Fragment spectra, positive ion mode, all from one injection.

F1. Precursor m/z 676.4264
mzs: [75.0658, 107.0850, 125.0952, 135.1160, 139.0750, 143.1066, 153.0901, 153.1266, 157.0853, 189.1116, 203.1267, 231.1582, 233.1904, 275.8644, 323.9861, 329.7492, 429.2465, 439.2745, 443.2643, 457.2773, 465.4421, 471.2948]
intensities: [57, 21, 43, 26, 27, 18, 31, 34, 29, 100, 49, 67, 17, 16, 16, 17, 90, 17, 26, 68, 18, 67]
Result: Fragments with one fitting formula: 157.0853 C8H13O3+, 153.1266 C10H17O+, 143.1066 C8H15O2+, 139.0750 C8H11O2+, 135.1160 C10H15+, 125.0952 C8H13O+, 107.0850 C8H11+. Retention 631 s.

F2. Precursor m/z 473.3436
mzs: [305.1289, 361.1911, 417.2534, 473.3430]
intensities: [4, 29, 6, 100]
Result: Tentative composition C24H50NaO7+. This ion alone may not settle the call. Retention 685 s.

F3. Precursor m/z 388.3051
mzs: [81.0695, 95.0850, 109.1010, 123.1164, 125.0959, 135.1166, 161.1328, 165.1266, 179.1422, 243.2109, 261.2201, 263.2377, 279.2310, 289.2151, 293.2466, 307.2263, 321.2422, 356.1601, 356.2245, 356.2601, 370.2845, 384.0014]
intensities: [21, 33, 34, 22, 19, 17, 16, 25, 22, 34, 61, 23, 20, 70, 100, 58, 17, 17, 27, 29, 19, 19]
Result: Tentative composition C21H42NO5+. Confidence 0.82. Retention 618 s.
Peaks: m/z 81.0695 C6H9+ | m/z 95.0850 C7H11+ | m/z 109.1010 C8H13+ | m/z 123.1164 C9H15+ | m/z 125.0959 C8H13O+ | m/z 135.1166 C10H15+ | m/z 165.1266 C11H17O+ | m/z 179.1422 C12H19O+ | m/z 261.2201 C18H29O+ (C3H13NO4 lost) | m/z 279.2310 C18H31O2+ (C3H11NO3 lost) | m/z 289.2151 C19H29O2+ (C2H13NO3 lost) | m/z 293.2466 C19H33O2+ (C2H9NO3 lost) | m/z 307.2263 C19H31O3+ (C2H11NO2 lost) | m/z 321.2422 C20H33O3+ (CH9NO2 lost)

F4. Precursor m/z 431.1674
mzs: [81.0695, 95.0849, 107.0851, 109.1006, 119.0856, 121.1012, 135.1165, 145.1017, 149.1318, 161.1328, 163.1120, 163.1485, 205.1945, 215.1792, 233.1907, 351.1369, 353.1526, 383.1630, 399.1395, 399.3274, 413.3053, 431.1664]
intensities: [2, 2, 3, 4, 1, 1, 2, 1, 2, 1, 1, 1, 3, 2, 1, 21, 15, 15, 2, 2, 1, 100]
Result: Neutral losses: CH4O to 399.1395, CH4S to 383.1630. Fragments with one fitting formula: 149.1318 C11H17+, 135.1165 C10H15+, 121.1012 C9H13+, 119.0856 C9H11+, 109.1006 C8H13+, 107.0851 C8H11+, 95.0849 C7H11+, 81.0695 C6H9+. Retention 639 s.

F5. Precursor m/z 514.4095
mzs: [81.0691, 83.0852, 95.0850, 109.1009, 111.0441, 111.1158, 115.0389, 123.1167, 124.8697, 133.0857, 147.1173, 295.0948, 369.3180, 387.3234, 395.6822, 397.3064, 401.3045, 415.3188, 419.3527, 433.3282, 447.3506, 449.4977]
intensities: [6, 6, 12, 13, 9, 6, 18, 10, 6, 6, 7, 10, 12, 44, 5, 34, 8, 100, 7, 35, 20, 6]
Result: Tentative composition C29H56NO6+. Confidence 0.62. Retention 659 s.
Peaks: m/z 81.0691 C6H9+ | m/z 83.0852 C6H11+ | m/z 95.0850 C7H11+ | m/z 109.1009 C8H13+ | m/z 111.0441 C6H7O2+ | m/z 111.1158 C8H15+ | m/z 115.0389 C5H7O3+ | m/z 123.1167 C9H15+ | m/z 387.3234 C26H43O2+ (C3H13NO4 lost) | m/z 401.3045 C26H41O3+ (C3H15NO3 lost) | m/z 415.3188 C27H43O3+ (C2H13NO3 lost) | m/z 433.3282 C27H45O4+ (C2H11NO2 lost)

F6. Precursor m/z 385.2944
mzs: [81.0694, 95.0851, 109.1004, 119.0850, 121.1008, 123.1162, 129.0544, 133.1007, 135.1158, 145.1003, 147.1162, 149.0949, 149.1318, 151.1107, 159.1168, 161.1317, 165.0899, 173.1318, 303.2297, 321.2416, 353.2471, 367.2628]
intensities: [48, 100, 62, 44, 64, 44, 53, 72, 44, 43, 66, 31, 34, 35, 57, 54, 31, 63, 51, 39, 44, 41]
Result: Tentative composition C22H41O5+. This ion alone may not settle the call. Confidence 0.79. Retention 641 s.
Peaks: m/z 81.0694 C6H9+ | m/z 95.0851 C7H11+ | m/z 109.1004 C8H13+ | m/z 119.0850 C9H11+ | m/z 121.1008 C9H13+ | m/z 123.1162 C9H15+ | m/z 129.0544 C6H9O3+ | m/z 133.1007 C10H13+ | m/z 135.1158 C10H15+ | m/z 145.1003 C11H13+ | m/z 147.1162 C11H15+ | m/z 149.0949 C10H13O+ | m/z 149.1318 C11H17+ | m/z 151.1107 C10H15O+ | m/z 159.1168 C12H15+ | m/z 161.1317 C12H17+ | m/z 165.0899 C10H13O2+ | m/z 173.1318 C13H17+ | m/z 303.2297 C20H31O2+ (C2H10O3 lost) | m/z 321.2416 C20H33O3+ (C2H8O2 lost)

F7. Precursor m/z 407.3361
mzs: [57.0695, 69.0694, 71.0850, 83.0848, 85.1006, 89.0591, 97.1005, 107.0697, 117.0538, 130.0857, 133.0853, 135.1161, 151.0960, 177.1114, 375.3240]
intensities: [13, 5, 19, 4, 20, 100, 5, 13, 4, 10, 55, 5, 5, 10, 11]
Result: Likely Laureth-5, CCCCCCCCCCCCOCCOCCOCCOCCOCCO or a close isomer (C22H46O6, [M+H]+). Likely class: Organooxygen compounds. Confidence 0.74. Retention 678 s.
Candidates for C22H46O6 [M+H]+, with the chance of each: Laureth-5, CCCCCCCCCCCCOCCOCCOCCOCCOCCO (0.35) | CCCCCCCCC(C)CCOCCOCCOCCOCCOCCO (0.04) | CCCCCCC(C)CCCCOCCOCCOCCOCCOCCO (0.03) | other (0.58)
Peaks: m/z 57.0695 C4H9+ | m/z 69.0694 C5H9+ | m/z 71.0850 C5H11+ | m/z 83.0848 C6H11+ | m/z 85.1006 C6H13+ | m/z 97.1005 C7H13+ | m/z 107.0697 C4H11O3+ | m/z 117.0538 C5H9O3+ | m/z 135.1161 C10H15+ | m/z 151.0960 C6H15O4+

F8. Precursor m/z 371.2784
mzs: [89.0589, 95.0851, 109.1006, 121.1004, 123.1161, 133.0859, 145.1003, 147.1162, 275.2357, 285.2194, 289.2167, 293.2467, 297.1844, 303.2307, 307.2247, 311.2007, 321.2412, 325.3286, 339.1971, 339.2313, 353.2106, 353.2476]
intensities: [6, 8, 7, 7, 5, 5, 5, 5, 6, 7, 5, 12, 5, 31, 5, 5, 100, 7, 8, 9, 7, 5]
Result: Likely formula C21H38O5 ([M+H]+, ion C21H39O5+). Confidence 0.84. Retention 624 s.
Peaks: m/z 95.0851 C7H11+ | m/z 109.1006 C8H13+ | m/z 121.1004 C9H13+ | m/z 123.1161 C9H15+ | m/z 145.1003 C11H13+ | m/z 147.1162 C11H15+ | m/z 275.2357 C19H31O+ (C2H8O4 lost) | m/z 285.2194 C20H29O+ (CH10O4 lost) | m/z 293.2467 C19H33O2+ (C2H6O3 lost) | m/z 303.2307 C20H31O2+ (CH8O3 lost) | m/z 307.2247 C19H31O3+ (C2H8O2 lost) | m/z 321.2412 C20H33O3+ (CH6O2 lost)

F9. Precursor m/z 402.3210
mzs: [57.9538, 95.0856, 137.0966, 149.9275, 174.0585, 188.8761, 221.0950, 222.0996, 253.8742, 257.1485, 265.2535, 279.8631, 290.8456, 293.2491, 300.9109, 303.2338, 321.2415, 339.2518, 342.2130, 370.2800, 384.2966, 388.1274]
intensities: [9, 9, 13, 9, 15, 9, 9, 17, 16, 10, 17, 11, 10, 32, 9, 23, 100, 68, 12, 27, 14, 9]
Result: Tentative composition C22H44NO5+. Retention 640 s.

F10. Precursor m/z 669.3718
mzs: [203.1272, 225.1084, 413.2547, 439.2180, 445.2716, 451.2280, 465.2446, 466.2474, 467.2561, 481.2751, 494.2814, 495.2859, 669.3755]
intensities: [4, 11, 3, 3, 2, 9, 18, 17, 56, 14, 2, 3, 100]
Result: Tentative composition C33H56NaO12+. What was isolated is the M+2 isotope of that ion. Retention 622 s.

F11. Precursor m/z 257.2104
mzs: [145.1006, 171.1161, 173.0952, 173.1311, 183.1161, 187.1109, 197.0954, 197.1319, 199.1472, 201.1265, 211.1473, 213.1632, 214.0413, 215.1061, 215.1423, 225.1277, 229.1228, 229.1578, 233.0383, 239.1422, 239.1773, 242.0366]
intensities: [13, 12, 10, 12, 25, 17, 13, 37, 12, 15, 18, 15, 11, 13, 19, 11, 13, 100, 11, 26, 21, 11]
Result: Tentative composition C15H29O3+. This spectrum alone may not be enough to confirm it. Retention 585 s.

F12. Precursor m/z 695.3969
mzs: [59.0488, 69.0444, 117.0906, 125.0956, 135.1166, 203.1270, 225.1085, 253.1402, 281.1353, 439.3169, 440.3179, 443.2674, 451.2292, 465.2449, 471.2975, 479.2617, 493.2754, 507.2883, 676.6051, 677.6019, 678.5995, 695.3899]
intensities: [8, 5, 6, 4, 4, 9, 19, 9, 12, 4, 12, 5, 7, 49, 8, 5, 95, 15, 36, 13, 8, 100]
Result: Fragments with one fitting formula: 117.0906 C6H13O2+, 69.0444 C3H5N2+, 59.0488 C3H7O+. Retention 638 s.

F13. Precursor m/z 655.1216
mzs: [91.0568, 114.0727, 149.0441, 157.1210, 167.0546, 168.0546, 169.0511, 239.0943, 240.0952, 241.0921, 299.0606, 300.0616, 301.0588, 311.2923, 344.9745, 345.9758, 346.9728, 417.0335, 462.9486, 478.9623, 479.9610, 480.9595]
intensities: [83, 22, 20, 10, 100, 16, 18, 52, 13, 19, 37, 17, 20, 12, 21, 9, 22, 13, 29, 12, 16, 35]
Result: Fragments with one fitting formula: 168.0546 C10H6N3+, 149.0441 C5H9O5+. Retention 671 s.

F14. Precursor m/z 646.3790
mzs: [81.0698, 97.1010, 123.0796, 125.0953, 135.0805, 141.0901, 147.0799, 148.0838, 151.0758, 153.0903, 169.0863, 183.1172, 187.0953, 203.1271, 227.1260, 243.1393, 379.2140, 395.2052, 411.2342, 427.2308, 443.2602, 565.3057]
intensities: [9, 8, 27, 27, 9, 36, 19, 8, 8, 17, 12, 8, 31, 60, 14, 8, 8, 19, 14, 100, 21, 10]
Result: Fragments with one fitting formula: 141.0901 C8H13O2+, 125.0953 C8H13O+, 123.0796 C8H11O+, 97.1010 C7H13+, 81.0698 C6H9+. Retention 587 s.

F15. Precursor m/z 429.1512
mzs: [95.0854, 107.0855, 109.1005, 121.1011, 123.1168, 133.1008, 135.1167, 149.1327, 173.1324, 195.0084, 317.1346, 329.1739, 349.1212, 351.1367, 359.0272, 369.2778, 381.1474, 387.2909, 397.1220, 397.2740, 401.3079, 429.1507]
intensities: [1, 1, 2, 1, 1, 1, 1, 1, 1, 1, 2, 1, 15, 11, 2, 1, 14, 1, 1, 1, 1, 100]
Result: Tentative composition C21H26NaO8+. This spectrum alone may not be enough to confirm it. Retention 634 s.

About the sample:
Acquired on: LTQ Orbitrap Elite
Sample: method: positive mode DDA LC-MS/MS, LTQ Orbitrap Elite; run type: standard
Title: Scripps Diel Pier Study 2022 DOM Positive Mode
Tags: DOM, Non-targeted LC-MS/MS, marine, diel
